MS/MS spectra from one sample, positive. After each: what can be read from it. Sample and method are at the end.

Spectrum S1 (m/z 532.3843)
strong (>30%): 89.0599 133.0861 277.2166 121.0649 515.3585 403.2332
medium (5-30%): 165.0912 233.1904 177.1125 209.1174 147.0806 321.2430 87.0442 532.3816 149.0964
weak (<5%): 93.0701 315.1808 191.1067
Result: [M+NH4]+ of C28H50O8, probably CC(C)(C)CC(C)(C)c1ccc(OCCOCCOCCOCCOCCOCCOCCO)cc1. RT 10.5 min.
Annotated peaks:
m/z 87.0442 C4H7O2+
m/z 93.0701 C7H9+
m/z 121.0649 C8H9O+
m/z 147.0806 C10H11O+
m/z 149.0964 C10H13O+
m/z 165.0912 C10H13O2+
m/z 191.1067 C12H15O2+
m/z 209.1174 C12H17O3+
m/z 233.1904 C16H25O+
m/z 277.2166 C18H29O2+
m/z 315.1808 C16H27O6+
m/z 403.2332 C20H35O8+ (C8H19N lost)
m/z 515.3585 C28H51O8+ (NH3 lost)
m/z 532.3816 C28H54NO8+ (precursor)
Candidates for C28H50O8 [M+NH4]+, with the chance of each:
CC(C)(C)CC(C)(C)c1ccc(OCCOCCOCCOCCOCCOCCOCCO)cc1: 0.78
other: 0.22

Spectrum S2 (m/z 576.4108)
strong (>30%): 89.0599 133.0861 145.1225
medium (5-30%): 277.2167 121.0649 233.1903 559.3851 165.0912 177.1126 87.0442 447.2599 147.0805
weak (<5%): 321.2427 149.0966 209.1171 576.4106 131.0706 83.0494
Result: Tentatively CCCCCCCCc1ccc(OCCOCCOCCOCCOCCOCCOCCOCCO)cc1 or a related isomer (C30H54O9, [M+NH4]+). RT 10.5 min.
Annotated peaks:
m/z 87.0442 C4H7O2+
m/z 89.0599 C4H9O2+
m/z 121.0649 C8H9O+
m/z 133.0861 C6H13O3+
m/z 145.1225 C8H17O2+
m/z 147.0805 C10H11O+
m/z 149.0966 C10H13O+
m/z 165.0912 C10H13O2+
m/z 177.1126 C8H17O4+
m/z 209.1171 C12H17O3+
m/z 233.1903 C16H25O+
m/z 277.2167 C18H29O2+
m/z 447.2599 C22H39O9+ (C8H19N lost)
m/z 559.3851 C30H55O9+ (NH3 lost)
m/z 576.4106 C30H58NO9+ (precursor)
Candidates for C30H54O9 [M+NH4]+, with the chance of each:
CCCCCCCCc1ccc(OCCOCCOCCOCCOCCOCCOCCOCCO)cc1: 0.10
Anapoe-X-114, CC(C)(C)CC(C)(C)c1ccc(OCCOCCOCCOCCOCCOCCOCCOCCO)cc1: 0.09
other: 0.81

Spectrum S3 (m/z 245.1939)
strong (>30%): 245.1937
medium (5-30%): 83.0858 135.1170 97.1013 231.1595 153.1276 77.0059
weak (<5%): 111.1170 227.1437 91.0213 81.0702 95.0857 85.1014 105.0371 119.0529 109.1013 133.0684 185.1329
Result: Likely formula C14H28OS ([M+H]+, ion C14H29OS+). This scan alone may not settle the call. RT 10.2 min.
Annotated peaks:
m/z 77.0059 C2H5OS+ (C12H24 lost)
m/z 81.0702 C6H9+ (C8H20OS lost)
m/z 83.0858 C6H11+ (C8H18OS lost)
m/z 85.1014 C6H13+ (C8H16OS lost)
m/z 91.0213 C3H7OS+ (C11H22 lost)
m/z 95.0857 C7H11+ (C7H18OS lost)
m/z 97.1013 C7H13+ (C7H16OS lost)
m/z 105.0371 C4H9OS+ (C10H20 lost)
m/z 109.1013 C8H13+ (C6H16OS lost)
m/z 111.1170 C8H15+ (C6H14OS lost)
m/z 119.0529 C5H11OS+ (C9H18 lost)
m/z 133.0684 C6H13OS+ (C8H16 lost)
m/z 153.1276 C10H17O+ (C4H12S lost)
m/z 245.1937 C14H29OS+ (precursor)

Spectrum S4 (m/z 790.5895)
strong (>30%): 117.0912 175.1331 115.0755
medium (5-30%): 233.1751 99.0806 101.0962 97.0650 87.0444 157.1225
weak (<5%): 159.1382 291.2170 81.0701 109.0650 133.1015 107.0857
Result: [M+NH4]+ of C39H80O14, probably CC(O)COC(C)COC(C)COC(C)COC(C)COC(C)COC(C)COC(C)COC(C)COC(C)COC(C)COC(C)COC(C)CO. RT 10.2 min.
Annotated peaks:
m/z 87.0444 C4H7O2+
m/z 97.0650 C6H9O+
m/z 99.0806 C6H11O+
m/z 101.0962 C6H13O+
m/z 115.0755 C6H11O2+
m/z 117.0912 C6H13O2+
m/z 157.1225 C9H17O2+
m/z 175.1331 C9H19O3+
m/z 233.1751 C12H25O4+
Candidates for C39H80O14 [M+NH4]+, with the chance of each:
CC(O)COC(C)COC(C)COC(C)COC(C)COC(C)COC(C)COC(C)COC(C)COC(C)COC(C)COC(C)COC(C)CO: 0.75
other: 0.25

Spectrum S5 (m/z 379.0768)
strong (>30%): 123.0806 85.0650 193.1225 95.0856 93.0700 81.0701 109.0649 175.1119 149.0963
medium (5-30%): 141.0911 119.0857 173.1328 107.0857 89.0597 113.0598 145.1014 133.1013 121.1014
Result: Small ions: 173.1328 C13H17+, 149.0963 C10H13O+, 145.1014 C11H13+, 141.0911 C8H13O2+, 133.1013 C10H13+, 123.0806 C8H11O+, 121.1014 C9H13+, 119.0857 C9H11+, 113.0598 C6H9O2+, 109.0649 C7H9O+, 107.0857 C8H11+, 95.0856 C7H11+, 93.0700 C7H9+, 89.0597 C4H9O2+, 85.0650 C5H9O+, 81.0701 C6H9+. Formula: undetermined. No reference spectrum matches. RT 10.3 min.

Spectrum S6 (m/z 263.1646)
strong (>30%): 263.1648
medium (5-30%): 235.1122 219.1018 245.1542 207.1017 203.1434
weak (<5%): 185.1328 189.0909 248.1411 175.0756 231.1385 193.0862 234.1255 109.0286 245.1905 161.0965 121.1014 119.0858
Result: Likely formula C16H22O3 ([M+H]+, ion C16H23O3+). RT 10.2 min.
Annotated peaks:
m/z 109.0286 C6H5O2+ (C10H18O lost)
m/z 119.0858 C9H11+ (C7H12O3 lost)
m/z 121.1014 C9H13+ (C7H10O3 lost)
m/z 161.0965 C11H13O+ (C5H10O2 lost)
m/z 175.0756 C11H11O2+ (C5H12O lost)
m/z 185.1328 C14H17+ (C2H6O3 lost)
m/z 189.0909 C12H13O2+ (C4H10O lost)
m/z 193.0862 C11H13O3+ (C5H10 lost)
m/z 203.1434 C14H19O+ (C2H4O2 lost)
m/z 207.1017 C12H15O3+ (C4H8 lost)
m/z 219.1018 C13H15O3+ (C3H8 lost)
m/z 231.1385 C15H19O2+ (CH4O lost)
m/z 234.1255 C14H18O3+•
m/z 245.1542 C16H21O2+ (H2O lost)
m/z 248.1411 C15H20O3+•
m/z 263.1648 C16H23O3+ (precursor)

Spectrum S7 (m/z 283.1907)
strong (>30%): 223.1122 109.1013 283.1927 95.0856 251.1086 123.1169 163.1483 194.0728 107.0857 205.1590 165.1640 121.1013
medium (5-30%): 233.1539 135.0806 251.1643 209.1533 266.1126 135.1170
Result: Losses from the precursor: CH4O to 251.1643. Small ions: 165.1640 C12H21+, 163.1483 C12H19+, 135.1170 C10H15+, 135.0806 C9H11O+, 123.1169 C9H15+, 121.1013 C9H13+, 109.1013 C8H13+, 107.0857 C8H11+, 95.0856 C7H11+. Formula: undetermined. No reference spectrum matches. RT 10.2 min.

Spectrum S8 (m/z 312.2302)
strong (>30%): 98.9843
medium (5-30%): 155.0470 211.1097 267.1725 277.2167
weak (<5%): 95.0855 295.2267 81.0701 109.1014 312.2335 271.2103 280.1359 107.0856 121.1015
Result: Likely formula C14H31O4P ([M+NH4]+, ion C14H35NO4P+). RT 10.3 min.
Annotated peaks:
m/z 98.9843 H4O4P+
m/z 155.0470 C4H12O4P+ (C10H23N lost)
m/z 211.1097 C8H20O4P+ (C6H15N lost)
m/z 267.1725 C12H28O4P+ (C2H7N lost)
m/z 312.2335 C14H35NO4P+ (precursor)
Candidates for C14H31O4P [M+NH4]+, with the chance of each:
dibutyl hexyl phosphate, CCCCCCOP(=O)(OCCCC)OCCCC: 0.11
butyl ethyl octyl phosphate, CCCCCCCCOP(=O)(OCC)OCCCC: 0.04
other: 0.85

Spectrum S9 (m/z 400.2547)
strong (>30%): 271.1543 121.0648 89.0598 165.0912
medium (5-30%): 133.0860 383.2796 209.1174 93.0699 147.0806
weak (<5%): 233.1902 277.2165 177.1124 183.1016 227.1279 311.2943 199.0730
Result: Tentative composition C18H40O7P+. The selected precursor is its M+1 isotope peak. RT 10.5 min.

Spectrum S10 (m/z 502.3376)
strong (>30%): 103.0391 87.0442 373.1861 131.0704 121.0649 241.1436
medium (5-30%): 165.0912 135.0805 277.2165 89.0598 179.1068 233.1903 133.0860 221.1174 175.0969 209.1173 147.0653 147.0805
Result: Tentatively CC(C)(C)CC(C)(C)c1ccc(OCCOCCOCCOCCOCCOCC(=O)O)cc1 (C26H44O8, [M+NH4]+). RT 10.5 min.
Annotated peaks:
m/z 87.0442 C4H7O2+
m/z 89.0598 C4H9O2+
m/z 103.0391 C4H7O3+
m/z 121.0649 C8H9O+
m/z 131.0704 C6H11O3+
m/z 133.0860 C6H13O3+
m/z 135.0805 C9H11O+
m/z 147.0653 C6H11O4+
m/z 147.0805 C10H11O+
m/z 165.0912 C10H13O2+
m/z 175.0969 C8H15O4+
m/z 179.1068 C11H15O2+
m/z 209.1173 C12H17O3+
m/z 221.1174 C13H17O3+
m/z 233.1903 C16H25O+
m/z 241.1436 C13H21O4+
m/z 277.2165 C18H29O2+
m/z 373.1861 C18H29O8+ (C8H19N lost)
Candidates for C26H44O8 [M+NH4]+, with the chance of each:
CC(C)(C)CC(C)(C)c1ccc(OCCOCCOCCOCCOCCOCC(=O)O)cc1: 0.59
CCCCCCCCc1ccc(OCCOCCOCCOCCOCCOCC(=O)O)cc1: 0.12
CCCCCC(C)(C)c1ccc(OCCOCCOCCOCCOCCOCC(=O)O)cc1: 0.03
other: 0.26

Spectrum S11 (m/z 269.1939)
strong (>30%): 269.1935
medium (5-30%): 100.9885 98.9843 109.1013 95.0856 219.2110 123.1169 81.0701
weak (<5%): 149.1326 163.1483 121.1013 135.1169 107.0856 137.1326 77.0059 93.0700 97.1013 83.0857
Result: Small ions: 163.1483 C12H19+, 149.1326 C11H17+, 137.1326 C10H17+, 135.1169 C10H15+, 123.1169 C9H15+, 121.1013 C9H13+, 109.1013 C8H13+, 107.0856 C8H11+, 97.1013 C7H13+, 95.0856 C7H11+, 93.0700 C7H9+, 83.0857 C6H11+, 81.0701 C6H9+. Formula: undetermined. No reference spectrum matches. RT 10.3 min.

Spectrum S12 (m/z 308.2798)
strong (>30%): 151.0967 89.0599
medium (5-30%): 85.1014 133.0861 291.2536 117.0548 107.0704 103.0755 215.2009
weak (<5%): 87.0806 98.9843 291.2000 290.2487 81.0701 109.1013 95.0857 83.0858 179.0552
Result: Tentatively 2-[2-(2-decoxyethoxy)ethoxy]ethanol, CCCCCCCCCCOCCOCCOCCO or a related isomer (C16H34O4, [M+NH4]+). RT 10.4 min.
Annotated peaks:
m/z 85.1014 C6H13+
m/z 103.0755 C5H11O2+
m/z 107.0704 C4H11O3+
m/z 117.0548 C5H9O3+ (C11H29NO lost)
m/z 151.0967 C6H15O4+ (C10H23N lost)
m/z 215.2009 C13H27O2+ (C3H11NO2 lost)
m/z 291.2536 C16H35O4+ (NH3 lost)
Candidates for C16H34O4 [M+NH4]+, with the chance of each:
2-[2-(2-decoxyethoxy)ethoxy]ethanol, CCCCCCCCCCOCCOCCOCCO: 0.55
2-[2-[2-(8-methylnonoxy)ethoxy]ethoxy]ethanol, CC(C)CCCCCCCOCCOCCOCCO: 0.11
other: 0.34

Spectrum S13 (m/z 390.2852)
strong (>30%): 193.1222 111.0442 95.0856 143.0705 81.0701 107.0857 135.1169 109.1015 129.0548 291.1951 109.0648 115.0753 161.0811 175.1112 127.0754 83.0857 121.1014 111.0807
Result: Likely formula C20H36O6 ([M+NH4]+, ion C20H40NO6+). RT 10.5 min.
Annotated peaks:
m/z 81.0701 C6H9+
m/z 83.0857 C6H11+
m/z 95.0856 C7H11+
m/z 107.0857 C8H11+
m/z 109.0648 C7H9O+
m/z 109.1015 C8H13+
m/z 111.0442 C6H7O2+
m/z 111.0807 C7H11O+
m/z 115.0753 C6H11O2+
m/z 121.1014 C9H13+
m/z 127.0754 C7H11O2+
m/z 129.0548 C6H9O3+
m/z 135.1169 C10H15+
m/z 143.0705 C7H11O3+
m/z 161.0811 C7H13O4+
m/z 175.1112 C12H15O+
m/z 193.1222 C12H17O2+ (C8H23NO4 lost)
m/z 291.1951 C18H27O3+ (C2H13NO3 lost)

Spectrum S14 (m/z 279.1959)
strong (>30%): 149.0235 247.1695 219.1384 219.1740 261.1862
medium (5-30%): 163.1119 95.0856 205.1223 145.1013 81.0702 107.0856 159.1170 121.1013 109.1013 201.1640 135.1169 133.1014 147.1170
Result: Composition C17H27O3+; not identified further. RT 10.2 min.
Annotated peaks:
m/z 81.0702 C6H9+ (C11H18O3 lost)
m/z 95.0856 C7H11+ (C10H16O3 lost)
m/z 107.0856 C8H11+ (C9H16O3 lost)
m/z 109.1013 C8H13+ (C9H14O3 lost)
m/z 121.1013 C9H13+ (C8H14O3 lost)
m/z 133.1014 C10H13+ (C7H14O3 lost)
m/z 135.1169 C10H15+ (C7H12O3 lost)
m/z 145.1013 C11H13+ (C6H14O3 lost)
m/z 147.1170 C11H15+ (C6H12O3 lost)
m/z 159.1170 C12H15+ (C5H12O3 lost)
m/z 163.1119 C11H15O+ (C6H12O2 lost)
m/z 201.1640 C15H21+ (C2H6O3 lost)
m/z 205.1223 C13H17O2+ (C4H10O lost)
m/z 219.1384 C14H19O2+ (C3H8O lost)
m/z 219.1740 C15H23O+ (C2H4O2 lost)
m/z 247.1695 C16H23O2+ (CH4O lost)
m/z 261.1862 C17H25O2+ (H2O lost)

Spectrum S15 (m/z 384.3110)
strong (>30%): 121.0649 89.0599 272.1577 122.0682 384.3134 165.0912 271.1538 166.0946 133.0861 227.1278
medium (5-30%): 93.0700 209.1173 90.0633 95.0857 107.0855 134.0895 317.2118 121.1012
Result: Likely formula C22H38O4 ([M+NH4]+, ion C22H42NO4+). RT 10.5 min.
Annotated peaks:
m/z 93.0700 C7H9+
m/z 95.0857 C7H11+
m/z 107.0855 C8H11+
m/z 121.0649 C8H9O+
m/z 121.1012 C9H13+
m/z 165.0912 C10H13O2+
m/z 209.1173 C12H17O3+ (C10H25NO lost)
m/z 227.1278 C12H19O4+ (C10H23N lost)
m/z 384.3134 C22H42NO4+ (precursor)

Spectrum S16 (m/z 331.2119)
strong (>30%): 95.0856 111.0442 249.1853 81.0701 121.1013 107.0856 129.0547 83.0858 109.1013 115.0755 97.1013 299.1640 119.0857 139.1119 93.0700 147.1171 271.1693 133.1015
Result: Likely formula C17H30O6 ([M+H]+, ion C17H31O6+). RT 10.3 min.
Annotated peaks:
m/z 81.0701 C6H9+
m/z 83.0858 C6H11+
m/z 93.0700 C7H9+
m/z 95.0856 C7H11+
m/z 97.1013 C7H13+
m/z 107.0856 C8H11+
m/z 109.1013 C8H13+
m/z 111.0442 C6H7O2+
m/z 115.0755 C6H11O2+
m/z 119.0857 C9H11+
m/z 121.1013 C9H13+
m/z 129.0547 C6H9O3+
m/z 133.1015 C10H13+ (C7H18O6 lost)
m/z 139.1119 C9H15O+ (C8H16O5 lost)
m/z 147.1171 C11H15+ (C6H16O6 lost)
m/z 249.1853 C16H25O2+ (CH6O4 lost)

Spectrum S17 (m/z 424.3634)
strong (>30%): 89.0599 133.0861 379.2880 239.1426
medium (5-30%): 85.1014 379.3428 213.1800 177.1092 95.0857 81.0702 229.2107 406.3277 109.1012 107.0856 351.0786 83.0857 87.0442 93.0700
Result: [M+NH4]+ of C22H46O6; probably Laureth-5, CCCCCCCCCCCCOCCOCCOCCOCCOCCO or a near isomer. This scan alone may not settle the call. RT 10.4 min.
Annotated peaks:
m/z 81.0702 C6H9+
m/z 83.0857 C6H11+
m/z 85.1014 C6H13+
m/z 87.0442 C4H7O2+
m/z 93.0700 C7H9+
m/z 95.0857 C7H11+
m/z 107.0856 C8H11+
m/z 109.1012 C8H13+
Candidates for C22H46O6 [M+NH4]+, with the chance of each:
Laureth-5, CCCCCCCCCCCCOCCOCCOCCOCCOCCO: 0.70
CCCCCCC(C)CCCCOCCOCCOCCOCCOCCO: 0.04
CCCCCCCC(C)CCCOCCOCCOCCOCCOCCO: 0.03
CCCCCCCCC(C)CCOCCOCCOCCOCCOCCO: 0.03
other: 0.20

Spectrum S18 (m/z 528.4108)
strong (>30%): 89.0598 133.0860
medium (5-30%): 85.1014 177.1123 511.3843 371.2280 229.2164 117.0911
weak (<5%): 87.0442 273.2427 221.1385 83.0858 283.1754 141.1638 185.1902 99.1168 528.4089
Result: Tentatively CCCCCCCCCCOCCOCCOCCOCCOCCOCCOCCOCCO or a related isomer (C26H54O9, [M+NH4]+). RT 10.4 min.
Annotated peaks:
m/z 85.1014 C6H13+
m/z 87.0442 C4H7O2+
m/z 89.0598 C4H9O2+
m/z 117.0911 C6H13O2+
m/z 133.0860 C6H13O3+
m/z 177.1123 C8H17O4+
m/z 229.2164 C14H29O2+
m/z 273.2427 C16H33O3+
m/z 371.2280 C16H35O9+ (C10H23N lost)
m/z 511.3843 C26H55O9+ (NH3 lost)
m/z 528.4089 C26H58NO9+ (precursor)
Candidates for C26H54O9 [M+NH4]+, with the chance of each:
CCCCCCCCCCOCCOCCOCCOCCOCCOCCOCCOCCO: 0.70
other: 0.30

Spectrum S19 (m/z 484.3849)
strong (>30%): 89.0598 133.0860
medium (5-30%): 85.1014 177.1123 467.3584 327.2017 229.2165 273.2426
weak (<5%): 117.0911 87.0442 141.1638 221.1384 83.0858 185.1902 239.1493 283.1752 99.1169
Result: Tentatively CCCCCCCCCCOCCOCCOCCOCCOCCOCCOCCO or a related isomer (C24H50O8, [M+NH4]+). RT 10.4 min.
Annotated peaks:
m/z 85.1014 C6H13+
m/z 89.0598 C4H9O2+
m/z 117.0911 C6H13O2+
m/z 133.0860 C6H13O3+
m/z 177.1123 C8H17O4+
m/z 229.2165 C14H29O2+
m/z 327.2017 C14H31O8+ (C10H23N lost)
m/z 467.3584 C24H51O8+ (NH3 lost)
Candidates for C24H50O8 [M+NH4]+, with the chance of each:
CCCCCCCCCCOCCOCCOCCOCCOCCOCCOCCO: 0.66
other: 0.34

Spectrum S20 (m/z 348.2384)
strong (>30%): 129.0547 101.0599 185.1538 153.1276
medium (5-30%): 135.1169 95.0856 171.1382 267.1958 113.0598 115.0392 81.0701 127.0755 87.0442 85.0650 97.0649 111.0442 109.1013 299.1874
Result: Tentatively 6-(5-hexoxy-5-oxopentanoyl)oxyhexanoic acid, CCCCCCOC(=O)CCCC(=O)OCCCCCC(=O)O or a related isomer (C17H30O6, [M+NH4]+). Likely class: Fatty Acyls. RT 10.4 min.
Annotated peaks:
m/z 81.0701 C6H9+
m/z 85.0650 C5H9O+
m/z 87.0442 C4H7O2+
m/z 95.0856 C7H11+
m/z 97.0649 C6H9O+
m/z 101.0599 C5H9O2+
m/z 109.1013 C8H13+
m/z 111.0442 C6H7O2+
m/z 113.0598 C6H9O2+
m/z 115.0392 C5H7O3+
m/z 127.0755 C7H11O2+
m/z 129.0547 C6H9O3+
m/z 135.1169 C10H15+
m/z 153.1276 C10H17O+ (C7H17NO5 lost)
m/z 171.1382 C10H19O2+ (C7H15NO4 lost)
m/z 185.1538 C11H21O2+ (C6H13NO4 lost)
m/z 267.1958 C16H27O3+ (CH7NO3 lost)

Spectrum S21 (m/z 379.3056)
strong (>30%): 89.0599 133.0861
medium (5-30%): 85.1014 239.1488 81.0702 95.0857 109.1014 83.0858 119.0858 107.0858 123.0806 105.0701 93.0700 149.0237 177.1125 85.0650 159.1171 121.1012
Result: Tentatively 2-[2-[2-[2-(2-decoxyethoxy)ethoxy]ethoxy]ethoxy]ethanol, CCCCCCCCCCOCCOCCOCCOCCOCCO or a related isomer (C20H42O6, [M+H]+). Likely class: Organooxygen compounds. RT 10.5 min.
Annotated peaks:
m/z 81.0702 C6H9+
m/z 83.0858 C6H11+
m/z 85.0650 C5H9O+
m/z 85.1014 C6H13+
m/z 89.0599 C4H9O2+
m/z 93.0700 C7H9+
m/z 95.0857 C7H11+
m/z 105.0701 C8H9+
m/z 107.0858 C8H11+
m/z 109.1014 C8H13+
m/z 119.0858 C9H11+
m/z 121.1012 C9H13+
m/z 123.0806 C8H11O+
m/z 133.0861 C6H13O3+
m/z 159.1171 C12H15+
m/z 177.1125 C8H17O4+
m/z 239.1488 C10H23O6+ (C10H20 lost)
Candidates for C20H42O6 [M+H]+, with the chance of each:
2-[2-[2-[2-(2-decoxyethoxy)ethoxy]ethoxy]ethoxy]ethanol, CCCCCCCCCCOCCOCCOCCOCCOCCO: 0.60
CCCCCCC(C)CCOCCOCCOCCOCCOCCO: 0.06
other: 0.34

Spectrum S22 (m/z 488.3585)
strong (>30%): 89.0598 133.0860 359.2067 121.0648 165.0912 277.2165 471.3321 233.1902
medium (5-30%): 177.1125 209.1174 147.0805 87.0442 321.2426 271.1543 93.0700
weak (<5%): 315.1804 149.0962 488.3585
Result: [M+NH4]+ of C26H46O7, probably CC(C)(C)CC(C)(C)c1ccc(OCCOCCOCCOCCOCCOCCO)cc1. RT 10.5 min.
Annotated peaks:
m/z 87.0442 C4H7O2+
m/z 93.0700 C7H9+
m/z 121.0648 C8H9O+
m/z 147.0805 C10H11O+
m/z 149.0962 C10H13O+
m/z 165.0912 C10H13O2+
m/z 209.1174 C12H17O3+
m/z 233.1902 C16H25O+
m/z 271.1543 C14H23O5+
m/z 315.1804 C16H27O6+ (C10H23NO lost)
m/z 359.2067 C18H31O7+ (C8H19N lost)
m/z 471.3321 C26H47O7+ (NH3 lost)
m/z 488.3585 C26H50NO7+ (precursor)
Candidates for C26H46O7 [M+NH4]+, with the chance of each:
CC(C)(C)CC(C)(C)c1ccc(OCCOCCOCCOCCOCCOCCO)cc1: 0.78
other: 0.22

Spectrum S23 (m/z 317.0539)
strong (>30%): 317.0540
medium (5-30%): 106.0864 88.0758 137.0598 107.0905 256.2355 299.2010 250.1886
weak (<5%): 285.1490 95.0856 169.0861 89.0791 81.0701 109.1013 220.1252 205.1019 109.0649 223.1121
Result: Small ions: 109.1013 C8H13+, 109.0649 C7H9O+, 106.0864 C4H12NO2+, 95.0856 C7H11+, 88.0758 C4H10NO+, 81.0701 C6H9+. Formula candidates: C12H14ClN2O6+ 0.24. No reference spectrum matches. RT 10.4 min.

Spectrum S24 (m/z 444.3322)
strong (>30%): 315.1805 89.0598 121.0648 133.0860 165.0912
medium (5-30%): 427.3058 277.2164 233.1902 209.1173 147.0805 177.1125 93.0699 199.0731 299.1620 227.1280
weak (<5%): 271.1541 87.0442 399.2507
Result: [M+NH4]+ of C24H42O6, probably CC(C)(C)CC(C)(C)c1ccc(OCCOCCOCCOCCOCCO)cc1. Likely class: Benzene and substituted derivatives. RT 10.5 min.
Annotated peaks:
m/z 93.0699 C7H9+
m/z 121.0648 C8H9O+
m/z 147.0805 C10H11O+
m/z 165.0912 C10H13O2+
m/z 209.1173 C12H17O3+
m/z 227.1280 C12H19O4+
m/z 233.1902 C16H25O+
m/z 315.1805 C16H27O6+ (C8H19N lost)
m/z 427.3058 C24H43O6+ (NH3 lost)
Candidates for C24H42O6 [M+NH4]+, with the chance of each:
CC(C)(C)CC(C)(C)c1ccc(OCCOCCOCCOCCOCCO)cc1: 0.76
other: 0.24

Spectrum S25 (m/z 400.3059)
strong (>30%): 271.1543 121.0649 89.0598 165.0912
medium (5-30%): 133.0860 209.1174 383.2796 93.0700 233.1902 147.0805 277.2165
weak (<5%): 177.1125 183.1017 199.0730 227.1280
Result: [M+NH4]+ of C22H38O5, probably Triton X-45(n=4), CC(C)(C)CC(C)(C)c1ccc(OCCOCCOCCOCCO)cc1. Likely class: Benzene and substituted derivatives. RT 10.5 min.
Annotated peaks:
m/z 93.0700 C7H9+
m/z 121.0649 C8H9O+
m/z 147.0805 C10H11O+
m/z 165.0912 C10H13O2+
m/z 183.1017 C10H15O3+
m/z 209.1174 C12H17O3+ (C10H25NO2 lost)
m/z 271.1543 C14H23O5+ (C8H19N lost)
m/z 383.2796 C22H39O5+ (NH3 lost)
Candidates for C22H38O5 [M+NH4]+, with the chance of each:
Triton X-45(n=4), CC(C)(C)CC(C)(C)c1ccc(OCCOCCOCCOCCO)cc1: 0.79
other: 0.21

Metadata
Source given for the study: environmental samples
MS platform: Q Exactive
Preparation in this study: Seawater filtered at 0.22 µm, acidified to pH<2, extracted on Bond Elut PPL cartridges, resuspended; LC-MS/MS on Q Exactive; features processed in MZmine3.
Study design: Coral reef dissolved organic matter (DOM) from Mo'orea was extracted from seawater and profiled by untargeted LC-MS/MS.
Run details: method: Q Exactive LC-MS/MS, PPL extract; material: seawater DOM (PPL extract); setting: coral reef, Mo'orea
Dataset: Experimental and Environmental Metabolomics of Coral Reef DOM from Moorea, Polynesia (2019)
